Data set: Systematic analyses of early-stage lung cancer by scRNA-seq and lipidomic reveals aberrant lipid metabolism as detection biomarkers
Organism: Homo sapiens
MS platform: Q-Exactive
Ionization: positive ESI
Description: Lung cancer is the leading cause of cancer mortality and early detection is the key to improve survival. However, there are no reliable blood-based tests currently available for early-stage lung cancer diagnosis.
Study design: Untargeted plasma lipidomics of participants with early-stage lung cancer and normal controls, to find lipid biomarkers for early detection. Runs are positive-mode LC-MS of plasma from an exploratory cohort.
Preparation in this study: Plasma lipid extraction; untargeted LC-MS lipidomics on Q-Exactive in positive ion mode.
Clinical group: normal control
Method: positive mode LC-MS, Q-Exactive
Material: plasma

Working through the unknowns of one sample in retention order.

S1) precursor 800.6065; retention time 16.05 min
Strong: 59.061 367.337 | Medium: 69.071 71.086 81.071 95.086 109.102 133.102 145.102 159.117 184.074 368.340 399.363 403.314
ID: Low-mass fragments fit 133.102 C10H13+, 109.102 C8H13+, 95.086 C7H11+, 81.071 C6H9+, 71.086 C5H11+, 69.071 C5H9+, 59.061 C2H7N2+.

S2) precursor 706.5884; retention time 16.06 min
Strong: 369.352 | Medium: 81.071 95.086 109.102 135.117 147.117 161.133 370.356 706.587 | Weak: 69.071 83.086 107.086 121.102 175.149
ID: Low-mass fragments fit 135.117 C10H15+, 109.102 C8H13+, 107.086 C8H11+, 95.086 C7H11+, 83.086 C6H11+, 81.071 C6H9+, 69.071 C5H9+. Formula candidates: C39H80NO9+, score 0.10.

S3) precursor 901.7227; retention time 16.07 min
Strong: 901.728 [C57H98NaO6+ (precursor)] | Medium: 81.071 [C6H9+] 95.086 [C7H11+] | Weak: 67.055 [C5H7+] 69.071 [C5H9+] 71.086 [C5H11+] 79.055 [C6H7+] 83.086 [C6H11+] 91.055 [C7H7+] 93.071 [C7H9+] 105.070 [C8H9+] 109.102 [C8H13+] 575.507 645.483
ID: Ion formula probably C57H98NaO6+.
